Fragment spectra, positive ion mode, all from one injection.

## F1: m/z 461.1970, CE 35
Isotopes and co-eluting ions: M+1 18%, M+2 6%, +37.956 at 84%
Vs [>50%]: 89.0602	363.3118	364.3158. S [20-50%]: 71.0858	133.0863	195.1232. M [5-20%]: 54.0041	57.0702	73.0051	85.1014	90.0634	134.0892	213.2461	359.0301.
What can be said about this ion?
The ion is C20H38KO7S+. Another ion of the same compound would help confirm this. Much of the strong signal is not assigned to this ion. tR 0.9 min.

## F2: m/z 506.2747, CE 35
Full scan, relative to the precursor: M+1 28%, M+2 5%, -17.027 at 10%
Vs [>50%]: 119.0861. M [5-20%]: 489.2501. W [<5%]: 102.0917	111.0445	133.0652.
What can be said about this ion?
Likely formula C27H36O8 ([M+NH4]+, ion C27H40NO8+). tR 1.2 min.
Assigned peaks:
  119.0861 = C9H11+
  133.0652 = C9H9O+
  489.2501 = C27H37O8+ (NH3 lost)

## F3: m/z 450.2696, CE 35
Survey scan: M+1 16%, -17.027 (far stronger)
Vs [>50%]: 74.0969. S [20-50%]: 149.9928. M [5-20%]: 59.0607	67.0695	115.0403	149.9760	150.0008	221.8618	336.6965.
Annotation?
Not annotated. tR 1.3 min.

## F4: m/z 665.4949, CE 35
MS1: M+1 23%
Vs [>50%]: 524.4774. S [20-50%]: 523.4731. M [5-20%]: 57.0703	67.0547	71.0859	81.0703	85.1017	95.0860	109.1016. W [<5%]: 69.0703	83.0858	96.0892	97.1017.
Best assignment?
The ion is C35H71NO8P+. What was isolated is the M+1 isotope of that ion. tR 1.4 min.

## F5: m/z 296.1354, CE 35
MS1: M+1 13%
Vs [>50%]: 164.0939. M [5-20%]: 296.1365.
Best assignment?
Likely formula C12H17N5O4 ([M+H]+, ion C12H18N5O4+). This scan alone may not settle the call. tR 1.5 min.
Chance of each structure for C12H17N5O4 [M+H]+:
  N6,N6-Dimethyladenosine, CN(C)c1ncnc2c1ncn2C1OC(CO)C(O)C1O 0.35
  n6-ethyladenosine, CCNc1ncnc2c1ncn2C1OC(CO)C(O)C1O 0.04
  other 0.61
Assigned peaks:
  164.0939 = C7H10N5+ (C5H8O4 lost)
  296.1365 = C12H18N5O4+ (precursor)

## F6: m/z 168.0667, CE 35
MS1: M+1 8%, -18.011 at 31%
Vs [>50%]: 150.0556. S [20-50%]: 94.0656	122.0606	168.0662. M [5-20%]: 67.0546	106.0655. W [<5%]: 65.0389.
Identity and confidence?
Losses from the precursor: H2O to 150.0556, CH2O2 to 122.0606, C2H2O3 to 94.0656. tR 1.8 min.

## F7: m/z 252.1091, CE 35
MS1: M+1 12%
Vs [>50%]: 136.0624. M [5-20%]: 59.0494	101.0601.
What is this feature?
[M+H]+ of C10H13N5O3; best candidate, uncertain: Deoxyadenosine, Nc1ncnc2c1ncn2C1CC(O)C(CO)O1. tR 2.2 min.
Chance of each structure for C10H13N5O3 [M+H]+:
  Deoxyadenosine, Nc1ncnc2c1ncn2C1CC(O)C(CO)O1 0.55
  5'-deoxyadenosine, CC1OC(n2cnc3c(N)ncnc32)C(O)C1O 0.05
  other 0.40
Assigned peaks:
  59.0494 = C3H7O+ (C7H7N5O2 lost)
  101.0601 = C5H9O2+ (C5H5N5O lost)
  136.0624 = C5H6N5+ (C5H8O3 lost)

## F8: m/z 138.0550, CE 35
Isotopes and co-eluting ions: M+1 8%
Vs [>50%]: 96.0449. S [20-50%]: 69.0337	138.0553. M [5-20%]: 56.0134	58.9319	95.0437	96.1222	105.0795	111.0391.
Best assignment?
Losses from the precursor: C2H2O to 96.0449. Ranked ion formulas (unconfirmed): C7H8NO2+ (score 0.86, explains 56%). Assuming C7H8NO2+: fragment formulas: 96.0449 C5H6NO+, 69.0337 C4H5O+, 56.0134 C2H2NO+. tR 2.9 min.

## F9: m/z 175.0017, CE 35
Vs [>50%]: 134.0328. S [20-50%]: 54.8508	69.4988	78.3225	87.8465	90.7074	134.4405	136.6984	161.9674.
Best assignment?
The ion is C5H4KN4O+. Another ion of the same compound would help confirm this. Much of the strong signal is not assigned to this ion. tR 3.0 min.

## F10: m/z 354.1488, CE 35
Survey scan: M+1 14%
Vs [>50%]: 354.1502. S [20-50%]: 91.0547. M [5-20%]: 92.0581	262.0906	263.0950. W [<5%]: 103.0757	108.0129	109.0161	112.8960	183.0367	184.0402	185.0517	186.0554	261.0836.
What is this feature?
The ion is C25H22P+. What was isolated is the M+1 isotope of that ion. tR 3.1 min.

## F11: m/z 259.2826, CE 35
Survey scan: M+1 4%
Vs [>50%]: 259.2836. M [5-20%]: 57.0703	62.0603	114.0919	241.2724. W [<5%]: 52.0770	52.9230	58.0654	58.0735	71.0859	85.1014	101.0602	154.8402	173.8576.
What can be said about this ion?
The ion is C16H36NO+. What was isolated is the M+1 isotope of that ion. tR 3.1 min.

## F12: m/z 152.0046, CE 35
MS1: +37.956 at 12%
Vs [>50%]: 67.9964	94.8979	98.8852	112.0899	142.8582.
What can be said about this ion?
Reads as inorganic or metal-containing ion. tR 3.2 min.

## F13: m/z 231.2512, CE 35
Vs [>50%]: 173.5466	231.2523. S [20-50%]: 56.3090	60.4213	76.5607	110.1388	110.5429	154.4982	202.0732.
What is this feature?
The ion is C14H32NO+. What was isolated is the M+1 isotope of that ion. tR 3.3 min.

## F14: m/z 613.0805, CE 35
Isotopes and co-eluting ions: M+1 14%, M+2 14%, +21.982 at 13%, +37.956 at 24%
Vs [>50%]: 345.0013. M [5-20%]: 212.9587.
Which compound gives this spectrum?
Ranked ion formulas (unconfirmed): C21H26O19P+ (score 0.20, explains 63%). tR 3.5 min.

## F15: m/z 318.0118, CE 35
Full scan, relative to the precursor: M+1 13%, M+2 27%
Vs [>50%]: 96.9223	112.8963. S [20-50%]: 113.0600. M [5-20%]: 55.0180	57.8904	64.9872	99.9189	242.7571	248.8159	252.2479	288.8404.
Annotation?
Reads as inorganic or metal-containing ion. tR 4.7 min.

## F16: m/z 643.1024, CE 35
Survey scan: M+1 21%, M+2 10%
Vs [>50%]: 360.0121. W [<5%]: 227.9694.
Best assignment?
Ranked ion formulas (unconfirmed): C21H28N2O19P+ (score 0.23, explains 57%). tR 4.8 min.

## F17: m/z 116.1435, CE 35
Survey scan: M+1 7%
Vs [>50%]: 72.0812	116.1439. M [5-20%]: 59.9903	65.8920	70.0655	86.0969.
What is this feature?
Likely formula C7H17N ([M+H]+, ion C7H18N+). Likely class: Organonitrogen compounds. tR 5.1 min.
Chance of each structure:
  Tuaminoheptane, CCCCCC(C)N as [M+H]+ 0.34
  Heptylamine, CCCCCCCN as [M+H]+ 0.14
  triethyl(methyl)azanium, CC[N+](C)(CC)CC as [M]+ 0.12
  other 0.40
Assigned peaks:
  72.0812 = C4H10N+ (C3H8 lost)
  86.0969 = C5H12N+ (C2H6 lost)
  116.1439 = C7H18N+ (precursor)

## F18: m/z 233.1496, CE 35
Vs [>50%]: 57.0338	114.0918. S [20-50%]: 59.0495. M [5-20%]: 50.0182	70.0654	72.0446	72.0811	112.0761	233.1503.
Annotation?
Best ion formula, uncertain: C10H21N2O4+. Another ion of the same compound would help confirm this. The spectrum may be mixed. tR 5.3 min.
Assigned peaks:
  57.0338 = C3H5O+ (C7H16N2O3 lost)
  59.0495 = C3H7O+ (C7H14N2O3 lost)
  70.0654 = C4H8N+ (C6H13NO4 lost)
  72.0446 = C3H6NO+ (C7H15NO3 lost)
  72.0811 = C4H10N+ (C6H11NO4 lost)
  112.0761 = C6H10NO+ (C4H11NO3 lost)
  114.0918 = C6H12NO+ (C4H9NO3 lost)
  233.1503 = C10H21N2O4+ (precursor)

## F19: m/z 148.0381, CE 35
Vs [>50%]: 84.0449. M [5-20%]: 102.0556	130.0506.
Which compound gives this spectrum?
Not annotated. The spectrum may be mixed. tR 6.1 min.

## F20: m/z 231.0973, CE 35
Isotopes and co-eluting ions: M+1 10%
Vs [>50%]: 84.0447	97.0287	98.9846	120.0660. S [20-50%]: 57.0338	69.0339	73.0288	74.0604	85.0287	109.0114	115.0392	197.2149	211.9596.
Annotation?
Likely formula C9H16N2O6 ([M+H-H2O]+, ion C9H15N2O5+). Likely class: Carboxylic acids and derivatives. Another ion of the same compound would help confirm this. tR 6.2 min.
Assigned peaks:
  57.0338 = C3H5O+ (C6H10N2O4 lost)
  69.0339 = C4H5O+ (C5H10N2O4 lost)
  73.0288 = C3H5O2+ (C6H10N2O3 lost)
  74.0604 = C3H8NO+ (C6H7NO4 lost)
  84.0447 = C4H6NO+ (C5H9NO4 lost)
  85.0287 = C4H5O2+ (C5H10N2O3 lost)
  97.0287 = C5H5O2+ (C4H10N2O3 lost)
  115.0392 = C5H7O3+ (C4H8N2O2 lost)
  120.0660 = C4H10NO3+ (C5H5NO2 lost)

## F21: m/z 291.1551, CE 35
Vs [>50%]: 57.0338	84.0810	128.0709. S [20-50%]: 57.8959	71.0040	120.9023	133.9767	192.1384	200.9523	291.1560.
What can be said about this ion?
Ranked ion formulas (unconfirmed): C12H23N2O6+ (score 0.21, explains 46%). The spectrum may be mixed. tR 6.2 min.

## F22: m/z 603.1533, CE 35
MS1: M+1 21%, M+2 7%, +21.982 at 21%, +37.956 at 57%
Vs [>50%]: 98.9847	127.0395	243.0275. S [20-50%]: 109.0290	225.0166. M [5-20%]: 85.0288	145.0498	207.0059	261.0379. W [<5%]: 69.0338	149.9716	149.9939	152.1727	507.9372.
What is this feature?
Not annotated. tR 6.4 min.

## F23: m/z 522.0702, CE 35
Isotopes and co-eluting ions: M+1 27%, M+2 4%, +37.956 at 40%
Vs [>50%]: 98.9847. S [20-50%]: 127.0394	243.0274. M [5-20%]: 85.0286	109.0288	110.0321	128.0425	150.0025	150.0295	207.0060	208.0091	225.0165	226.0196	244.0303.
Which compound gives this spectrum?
The ion is C12H27O18P2+. What was isolated is the M+1 isotope of that ion. tR 6.4 min.

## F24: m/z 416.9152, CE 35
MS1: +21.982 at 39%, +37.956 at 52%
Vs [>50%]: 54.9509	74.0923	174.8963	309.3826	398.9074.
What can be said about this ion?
Reads as inorganic or metal-containing ion. tR 6.6 min.

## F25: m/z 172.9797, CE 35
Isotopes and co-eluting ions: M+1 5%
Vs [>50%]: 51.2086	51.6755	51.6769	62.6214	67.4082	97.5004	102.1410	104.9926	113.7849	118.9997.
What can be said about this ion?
Likely salt cluster ion: C3H4O4Na3+. This scan alone may not settle the call. tR 7.5 min.

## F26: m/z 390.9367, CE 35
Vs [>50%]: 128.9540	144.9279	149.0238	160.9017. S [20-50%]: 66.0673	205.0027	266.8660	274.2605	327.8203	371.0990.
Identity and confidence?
Reads as inorganic or metal-containing ion. The spectrum may be mixed. tR 7.5 min.

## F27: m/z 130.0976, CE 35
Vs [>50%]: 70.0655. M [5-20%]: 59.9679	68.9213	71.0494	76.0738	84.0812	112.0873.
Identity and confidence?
Likely formula C5H11N3O ([M+H]+, ion C5H12N3O+). The spectrum may be mixed. tR 8.7 min.
Chance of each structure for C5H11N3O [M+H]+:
  4-guanidinobutanal, N=C(N)NCCCC=O 0.30
  2-hydroxypyrrolidine-1-carboximidamide, N=C(N)N1CCCC1O 0.15
  other 0.55
Assigned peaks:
  70.0655 = C4H8N+ (CH4N2O lost)
  71.0494 = C4H7O+ (CH5N3 lost)
  112.0873 = C5H10N3+ (H2O lost)

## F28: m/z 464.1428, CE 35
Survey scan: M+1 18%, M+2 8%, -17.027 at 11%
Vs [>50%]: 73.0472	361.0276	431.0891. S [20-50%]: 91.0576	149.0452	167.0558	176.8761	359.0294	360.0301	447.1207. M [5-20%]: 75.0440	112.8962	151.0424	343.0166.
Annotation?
No confident match or formula. tR 10.3 min.

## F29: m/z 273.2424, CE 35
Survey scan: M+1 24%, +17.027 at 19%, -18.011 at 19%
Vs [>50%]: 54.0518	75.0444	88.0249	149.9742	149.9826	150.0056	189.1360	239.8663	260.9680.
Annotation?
Likely formula C16H32O3 ([M+H]+, ion C16H33O3+). Much of the strong signal is not assigned to this ion. tR 14.4 min.

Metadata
Species: Vibrio cholerae
MS platform: Thermo Fusion Orbitrap
Method: hilic pos
Strain: N16961 background
Material: bacterial cells
Sample: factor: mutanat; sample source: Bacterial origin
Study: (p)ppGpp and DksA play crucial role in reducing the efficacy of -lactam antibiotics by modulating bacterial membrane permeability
